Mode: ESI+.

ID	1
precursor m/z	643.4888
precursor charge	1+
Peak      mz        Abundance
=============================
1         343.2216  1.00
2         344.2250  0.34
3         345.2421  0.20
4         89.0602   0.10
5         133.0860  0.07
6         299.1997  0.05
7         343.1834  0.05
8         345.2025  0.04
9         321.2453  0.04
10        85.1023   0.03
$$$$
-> By mass alone: 133.0860 C6H13O3+, 89.0602 C4H9O2+. RT = 5.5 min

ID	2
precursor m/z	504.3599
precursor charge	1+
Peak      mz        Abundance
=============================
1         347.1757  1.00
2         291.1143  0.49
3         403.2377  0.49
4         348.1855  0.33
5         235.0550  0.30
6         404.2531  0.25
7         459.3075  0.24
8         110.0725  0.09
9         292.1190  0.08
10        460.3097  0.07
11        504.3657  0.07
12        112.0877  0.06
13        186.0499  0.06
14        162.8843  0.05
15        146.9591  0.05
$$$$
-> Tentative composition C30H51NO3P+. This ion alone may not settle the call. RT = 6.1 min

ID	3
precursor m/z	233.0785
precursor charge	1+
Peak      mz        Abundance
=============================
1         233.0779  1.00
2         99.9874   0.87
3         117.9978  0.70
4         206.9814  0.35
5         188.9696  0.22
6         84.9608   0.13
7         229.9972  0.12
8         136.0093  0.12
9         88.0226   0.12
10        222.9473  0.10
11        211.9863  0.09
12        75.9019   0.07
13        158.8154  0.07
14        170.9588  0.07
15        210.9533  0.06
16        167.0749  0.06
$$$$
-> Composition C11H14NaO4+; not identified further. This ion alone may not settle the call. Some main peaks are unassigned, so the spectrum may be mixed. RT = 4.0 min

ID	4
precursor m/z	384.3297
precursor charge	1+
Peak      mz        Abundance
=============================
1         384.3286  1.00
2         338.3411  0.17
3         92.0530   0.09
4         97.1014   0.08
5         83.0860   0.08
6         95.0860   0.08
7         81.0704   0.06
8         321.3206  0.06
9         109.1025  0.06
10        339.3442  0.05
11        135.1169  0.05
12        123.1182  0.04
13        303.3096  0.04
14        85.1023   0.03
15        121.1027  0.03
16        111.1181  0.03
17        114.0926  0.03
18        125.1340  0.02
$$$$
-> By mass alone: 135.1169 C10H15+, 97.1014 C7H13+, 95.0860 C7H11+, 83.0860 C6H11+, 81.0704 C6H9+. RT = 6.1 min

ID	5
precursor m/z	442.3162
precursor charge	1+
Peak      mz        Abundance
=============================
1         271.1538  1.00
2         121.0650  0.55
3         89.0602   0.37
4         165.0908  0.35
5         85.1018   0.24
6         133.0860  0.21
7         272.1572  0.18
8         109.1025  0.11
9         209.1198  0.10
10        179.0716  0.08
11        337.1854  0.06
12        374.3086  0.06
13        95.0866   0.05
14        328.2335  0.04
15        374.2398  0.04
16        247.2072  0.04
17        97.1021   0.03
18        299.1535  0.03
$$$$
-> Ion C24H44NO6+, likely [M+NH4]+ of C24H40O6; structure open. RT = 5.6 min.
Annotated peaks: 209.1198: C15H15N+•; 179.0716: C10H11O3+; 165.0908: C10H13O2+; 121.0650: C8H9O+; 109.1025: C8H13+; 95.0866: C7H11+; 85.1018: C6H13+

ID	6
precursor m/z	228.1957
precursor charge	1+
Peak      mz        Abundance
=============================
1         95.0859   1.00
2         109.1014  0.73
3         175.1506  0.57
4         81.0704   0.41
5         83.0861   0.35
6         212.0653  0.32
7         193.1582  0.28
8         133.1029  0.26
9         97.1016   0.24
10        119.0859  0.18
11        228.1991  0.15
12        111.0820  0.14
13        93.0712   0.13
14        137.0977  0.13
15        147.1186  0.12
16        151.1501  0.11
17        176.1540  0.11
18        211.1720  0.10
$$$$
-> Composition C13H26NO2+; not identified further. This scan alone may not settle the call. RT = 4.1 min.
Annotated peaks: 228.1991: C13H26NO2+ precursor; 119.0859: C9H11+; 109.1014: C8H13+; 97.1016: C7H13+; 95.0859: C7H11+; 93.0712: C7H9+; 83.0861: C6H11+; 81.0704: C6H9+

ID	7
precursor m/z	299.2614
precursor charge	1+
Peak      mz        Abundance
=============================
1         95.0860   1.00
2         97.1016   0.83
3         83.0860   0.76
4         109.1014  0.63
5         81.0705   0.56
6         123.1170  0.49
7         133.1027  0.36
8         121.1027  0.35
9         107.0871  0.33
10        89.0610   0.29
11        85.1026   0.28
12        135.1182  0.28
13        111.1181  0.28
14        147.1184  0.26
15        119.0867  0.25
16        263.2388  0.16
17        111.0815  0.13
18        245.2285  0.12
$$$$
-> By mass alone: 97.1016 C7H13+, 95.0860 C7H11+, 83.0860 C6H11+, 81.0705 C6H9+. RT = 5.8 min

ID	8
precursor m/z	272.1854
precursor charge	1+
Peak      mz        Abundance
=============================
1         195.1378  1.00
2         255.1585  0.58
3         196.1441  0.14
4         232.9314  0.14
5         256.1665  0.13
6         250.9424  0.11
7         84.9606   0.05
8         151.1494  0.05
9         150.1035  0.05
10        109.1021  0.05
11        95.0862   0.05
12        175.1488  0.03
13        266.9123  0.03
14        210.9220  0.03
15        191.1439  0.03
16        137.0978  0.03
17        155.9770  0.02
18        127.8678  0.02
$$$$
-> Ion C14H26NO4+, likely [M+NH4]+ of C14H22O4; structure open. RT = 4.2 min

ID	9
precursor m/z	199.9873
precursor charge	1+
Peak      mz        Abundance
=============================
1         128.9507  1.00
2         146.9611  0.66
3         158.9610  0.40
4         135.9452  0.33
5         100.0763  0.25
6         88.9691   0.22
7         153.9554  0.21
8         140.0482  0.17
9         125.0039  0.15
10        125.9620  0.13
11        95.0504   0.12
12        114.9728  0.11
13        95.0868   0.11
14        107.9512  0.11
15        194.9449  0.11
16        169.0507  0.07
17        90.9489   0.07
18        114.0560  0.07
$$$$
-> Likely inorganic or metal-containing ion. RT = 2.4 min

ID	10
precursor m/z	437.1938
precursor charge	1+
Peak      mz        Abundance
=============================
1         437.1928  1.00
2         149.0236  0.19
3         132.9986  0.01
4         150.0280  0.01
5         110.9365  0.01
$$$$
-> Ion C21H34KO7+, likely [M+K]+ of C21H34O7; structure open. This scan alone may not settle the call. RT = 4.9 min.
Annotated peaks: 437.1928: C21H34KO7+ precursor; 149.0236: C8H5O3+

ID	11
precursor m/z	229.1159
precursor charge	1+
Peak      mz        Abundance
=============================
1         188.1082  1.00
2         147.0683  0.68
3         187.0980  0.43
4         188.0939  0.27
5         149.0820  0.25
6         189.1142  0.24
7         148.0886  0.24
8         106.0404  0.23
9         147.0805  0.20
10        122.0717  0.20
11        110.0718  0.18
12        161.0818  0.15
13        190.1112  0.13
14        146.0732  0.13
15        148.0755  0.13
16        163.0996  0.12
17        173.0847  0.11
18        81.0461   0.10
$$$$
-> By mass alone: 161.0818 C7H13O4+, 122.0717 C6H8N3+, 110.0718 C5H8N3+, 106.0404 C5H4N3+. Possible markers: 110.0718 (histidine immonium). RT = 6.8 min

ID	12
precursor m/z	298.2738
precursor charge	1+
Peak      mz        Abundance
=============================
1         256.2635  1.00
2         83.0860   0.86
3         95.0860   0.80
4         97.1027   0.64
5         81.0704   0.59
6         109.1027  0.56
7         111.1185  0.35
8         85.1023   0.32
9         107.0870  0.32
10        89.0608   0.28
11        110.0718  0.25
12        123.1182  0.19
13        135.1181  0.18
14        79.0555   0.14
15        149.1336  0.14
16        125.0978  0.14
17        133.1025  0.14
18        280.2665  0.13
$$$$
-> Mass differences fit C2H2O to 256.2635. By mass alone: 95.0860 C7H11+, 83.0860 C6H11+, 81.0704 C6H9+. RT = 5.9 min

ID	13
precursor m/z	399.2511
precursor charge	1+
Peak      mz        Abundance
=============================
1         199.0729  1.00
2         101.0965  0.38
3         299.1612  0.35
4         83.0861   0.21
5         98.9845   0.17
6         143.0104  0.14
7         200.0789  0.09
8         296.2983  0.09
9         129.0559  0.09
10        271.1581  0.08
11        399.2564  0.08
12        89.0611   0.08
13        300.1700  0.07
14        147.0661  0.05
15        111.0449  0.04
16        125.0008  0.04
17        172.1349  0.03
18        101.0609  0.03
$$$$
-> [M+H]+ of C18H39O7P, probably Tri(butoxyethyl)phosphate, CCCCOCCOP(=O)(OCCOCCCC)OCCOCCCC. Class: Organic phosphoric acids and derivatives. RT = 5.3 min.
Chance of each structure for C18H39O7P [M+H]+: Tri(butoxyethyl)phosphate, CCCCOCCOP(=O)(OCCOCCCC)OCCOCCCC (0.87); other (0.13)
Annotated peaks: 399.2564: C18H40O7P+ precursor; 199.0729: C6H16O5P+; 147.0661: C6H11O4+; 143.0104: C2H8O5P+; 129.0559: C6H9O3+; 111.0449: C6H7O2+; 101.0965: C6H13O+; 98.9845: H4O4P+; 83.0861: C6H11+

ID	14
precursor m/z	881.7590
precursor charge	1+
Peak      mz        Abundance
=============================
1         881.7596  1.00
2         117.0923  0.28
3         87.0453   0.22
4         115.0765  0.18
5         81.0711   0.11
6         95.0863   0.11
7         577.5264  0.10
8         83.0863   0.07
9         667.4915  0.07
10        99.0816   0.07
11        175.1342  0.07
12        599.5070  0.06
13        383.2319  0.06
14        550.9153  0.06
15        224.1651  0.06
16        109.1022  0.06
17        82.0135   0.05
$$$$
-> Ion C57H101O6+, likely [M+H]+ of C57H100O6; structure open. This scan alone may not settle the call. RT = 7.4 min.
Annotated peaks: 881.7596: C57H101O6+ precursor; 599.5070: C39H67O4+; 175.1342: C9H19O3+; 117.0923: C6H13O2+; 115.0765: C6H11O2+; 109.1022: C8H13+; 99.0816: C6H11O+; 95.0863: C7H11+; 87.0453: C4H7O2+; 83.0863: C6H11+; 81.0711: C6H9+

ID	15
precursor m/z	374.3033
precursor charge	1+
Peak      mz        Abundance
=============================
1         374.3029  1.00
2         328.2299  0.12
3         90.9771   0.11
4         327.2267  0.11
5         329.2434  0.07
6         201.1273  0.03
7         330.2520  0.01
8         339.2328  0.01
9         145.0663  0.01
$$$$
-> Composition C22H41NNaO2+; not identified further. This ion alone may not settle the call. RT = 5.7 min

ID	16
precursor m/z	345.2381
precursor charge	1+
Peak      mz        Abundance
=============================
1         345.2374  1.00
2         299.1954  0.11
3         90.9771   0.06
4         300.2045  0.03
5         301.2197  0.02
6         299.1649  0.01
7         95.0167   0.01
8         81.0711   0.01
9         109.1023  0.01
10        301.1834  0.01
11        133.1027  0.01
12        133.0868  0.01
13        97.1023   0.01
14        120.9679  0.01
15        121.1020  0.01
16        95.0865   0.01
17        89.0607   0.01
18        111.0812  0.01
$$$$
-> By mass alone: 133.0868 C6H13O3+, 121.1020 C9H13+, 111.0812 C7H11O+. RT = 5.5 min

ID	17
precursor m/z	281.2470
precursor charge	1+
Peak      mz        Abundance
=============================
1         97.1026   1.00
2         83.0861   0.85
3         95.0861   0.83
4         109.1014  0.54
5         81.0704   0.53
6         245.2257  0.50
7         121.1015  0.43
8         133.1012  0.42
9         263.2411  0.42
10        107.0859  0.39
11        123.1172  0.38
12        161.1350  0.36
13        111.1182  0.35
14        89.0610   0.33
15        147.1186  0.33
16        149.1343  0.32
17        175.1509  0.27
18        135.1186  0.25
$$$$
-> Composition C18H33O2+; not identified further. Class: Fatty Acyls. This scan alone may not settle the call. RT = 5.1 min.
Annotated peaks: 133.1012: C10H13+; 123.1172: C9H15+; 121.1015: C9H13+; 111.1182: C8H15+; 109.1014: C8H13+; 107.0859: C8H11+; 95.0861: C7H11+; 83.0861: C6H11+; 81.0704: C6H9+

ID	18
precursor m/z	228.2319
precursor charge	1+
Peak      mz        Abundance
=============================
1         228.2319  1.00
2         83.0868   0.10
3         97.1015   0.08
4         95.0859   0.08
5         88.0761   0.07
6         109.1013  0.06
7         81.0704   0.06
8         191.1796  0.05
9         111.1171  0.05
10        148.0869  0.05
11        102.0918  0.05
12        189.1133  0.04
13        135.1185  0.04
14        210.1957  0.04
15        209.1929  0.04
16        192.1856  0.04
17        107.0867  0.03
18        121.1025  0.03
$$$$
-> Ion C14H30NO+, likely [M+H]+ of C14H29NO; structure open. RT = 5.5 min.
Chance of each structure for C14H29NO [M+H]+: Tetradecanamide, CCCCCCCCCCCCCC(N)=O (0.15); other (0.85)
Annotated peaks: 228.2319: C14H30NO+ precursor; 121.1025: C9H13+; 111.1171: C8H15+; 109.1013: C8H13+; 107.0867: C8H11+; 102.0918: C5H12NO+; 97.1015: C7H13+; 95.0859: C7H11+; 88.0761: C4H10NO+; 83.0868: C6H11+; 81.0704: C6H9+

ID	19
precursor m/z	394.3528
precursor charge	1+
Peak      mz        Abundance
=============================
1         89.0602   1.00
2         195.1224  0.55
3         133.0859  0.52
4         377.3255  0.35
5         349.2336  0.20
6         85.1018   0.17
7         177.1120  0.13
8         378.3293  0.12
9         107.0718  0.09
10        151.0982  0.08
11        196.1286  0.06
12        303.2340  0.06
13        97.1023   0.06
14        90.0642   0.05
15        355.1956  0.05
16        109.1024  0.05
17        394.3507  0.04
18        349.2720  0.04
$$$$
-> Ion C21H48NO5+, likely [M+NH4]+ of C21H44O5; structure open. Class: Organooxygen compounds. This scan alone may not settle the call. RT = 5.7 min.
Chance of each structure for C21H44O5 [M+NH4]+: 2-[2-[2-(2-tridecoxyethoxy)ethoxy]ethoxy]ethanol, CCCCCCCCCCCCCOCCOCCOCCOCCO (0.12); 2-[2-[2-(2-tridecan-7-yloxyethoxy)ethoxy]ethoxy]ethanol, CCCCCCC(CCCCCC)OCCOCCOCCOCCO (0.06); CCCCCCCCCCCC(C)OCCOCCOCCOCCO (in silico) (0.04); other (0.78)
Annotated peaks: 394.3507: C21H48NO5+ precursor; 109.1024: C8H13+; 97.1023: C7H13+; 85.1018: C6H13+

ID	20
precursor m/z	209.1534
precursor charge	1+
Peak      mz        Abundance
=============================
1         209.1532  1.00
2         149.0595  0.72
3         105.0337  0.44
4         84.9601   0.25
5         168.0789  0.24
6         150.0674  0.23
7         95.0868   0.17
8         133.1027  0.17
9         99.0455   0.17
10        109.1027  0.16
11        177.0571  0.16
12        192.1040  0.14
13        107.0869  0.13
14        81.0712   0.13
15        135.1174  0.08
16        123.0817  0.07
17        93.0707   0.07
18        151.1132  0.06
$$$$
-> Tentative composition C13H21O2+. This scan alone may not settle the call. RT = 4.6 min

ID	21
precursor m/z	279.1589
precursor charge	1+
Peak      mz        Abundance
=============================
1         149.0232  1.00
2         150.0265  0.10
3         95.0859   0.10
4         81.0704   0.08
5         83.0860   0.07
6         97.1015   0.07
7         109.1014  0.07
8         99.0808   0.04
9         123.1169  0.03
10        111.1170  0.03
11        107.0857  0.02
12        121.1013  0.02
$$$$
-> Ion C16H23O4+, likely [M+H]+ of C16H22O4; structure open. Class: Benzene and substituted derivatives. RT = 5.5 min.
Chance of each structure for C16H22O4 [M+H]+: Dibutyl phthalate, CCCCOC(=O)c1ccccc1C(=O)OCCCC (0.30); Diisobutyl phthalate, CC(C)COC(=O)c1ccccc1C(=O)OCC(C)C (0.08); other (0.62)
Annotated peaks: 149.0232: C8H5O3+; 109.1014: C8H13+; 97.1015: C7H13+; 95.0859: C7H11+; 83.0860: C6H11+; 81.0704: C6H9+

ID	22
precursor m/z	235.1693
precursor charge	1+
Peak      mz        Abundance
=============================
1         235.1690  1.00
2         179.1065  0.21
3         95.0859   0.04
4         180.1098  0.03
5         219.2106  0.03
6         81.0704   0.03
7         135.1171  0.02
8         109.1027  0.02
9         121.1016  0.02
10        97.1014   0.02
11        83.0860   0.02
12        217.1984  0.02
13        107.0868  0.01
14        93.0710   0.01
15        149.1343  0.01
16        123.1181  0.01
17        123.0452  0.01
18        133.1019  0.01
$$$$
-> Ion C15H23O2+, likely [M+H]+ of C15H22O2; structure open. RT = 5.3 min.
Chance of each structure for C15H22O2 [M+H]+: 3,5-Ditert-butyl-4-hydroxybenzaldehyde, CC(C)(C)c1cc(C=O)cc(C(C)(C)C)c1O (0.38); 3,5-Di-tert-butylsalicylaldehyde, CC(C)(C)c1cc(C=O)c(O)c(C(C)(C)C)c1 (0.06); other (0.56)
Annotated peaks: 235.1690: C15H23O2+ precursor; 179.1065: C11H15O2+; 135.1171: C10H15+; 123.1181: C9H15+; 123.0452: C7H7O2+; 121.1016: C9H13+; 107.0868: C8H11+; 97.1014: C7H13+; 95.0859: C7H11+; 93.0710: C7H9+; 83.0860: C6H11+; 81.0704: C6H9+

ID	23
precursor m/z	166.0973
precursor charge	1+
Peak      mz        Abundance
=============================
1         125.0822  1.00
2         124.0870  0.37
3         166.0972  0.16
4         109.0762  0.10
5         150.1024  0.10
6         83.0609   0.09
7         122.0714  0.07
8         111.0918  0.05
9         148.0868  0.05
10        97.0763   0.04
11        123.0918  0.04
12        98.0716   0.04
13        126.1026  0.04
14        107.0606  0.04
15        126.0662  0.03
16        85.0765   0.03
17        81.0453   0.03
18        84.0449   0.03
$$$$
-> Tentative composition C8H12N3O+. The call may need more than this one scan. RT = 5.8 min

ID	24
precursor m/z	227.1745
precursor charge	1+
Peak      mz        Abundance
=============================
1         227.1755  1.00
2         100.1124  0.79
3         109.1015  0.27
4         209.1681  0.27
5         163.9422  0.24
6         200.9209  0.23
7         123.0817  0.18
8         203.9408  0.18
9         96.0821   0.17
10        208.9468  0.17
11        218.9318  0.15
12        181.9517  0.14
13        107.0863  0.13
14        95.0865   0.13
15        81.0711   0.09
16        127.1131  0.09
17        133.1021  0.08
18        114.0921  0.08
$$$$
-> Tentative composition C12H23N2O2+. This scan alone may not settle the call. RT = 0.6 min.
Annotated peaks: 227.1755: C12H23N2O2+ precursor; 133.1021: C10H13+; 127.1131: C8H15O+; 123.0817: C8H11O+; 114.0921: C6H12NO+; 109.1015: C8H13+; 107.0863: C8H11+; 100.1124: C6H14N+; 96.0821: C6H10N+; 95.0865: C7H11+; 81.0711: C6H9+

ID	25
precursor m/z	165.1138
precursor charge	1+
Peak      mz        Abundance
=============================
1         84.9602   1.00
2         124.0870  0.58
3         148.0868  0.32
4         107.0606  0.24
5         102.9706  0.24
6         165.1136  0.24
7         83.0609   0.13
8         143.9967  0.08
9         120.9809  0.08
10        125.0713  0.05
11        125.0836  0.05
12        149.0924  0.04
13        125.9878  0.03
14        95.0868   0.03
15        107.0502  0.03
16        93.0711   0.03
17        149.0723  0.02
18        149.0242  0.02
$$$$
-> Tentative composition C8H13N4+. RT = 5.1 min.
Annotated peaks: 165.1136: C8H13N4+ precursor; 148.0868: C8H10N3+; 125.0836: C5H9N4+; 124.0870: C6H10N3+; 107.0606: C6H7N2+; 83.0609: C4H7N2+

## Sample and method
Instrument: Q Exactive
Run type: blank
Project: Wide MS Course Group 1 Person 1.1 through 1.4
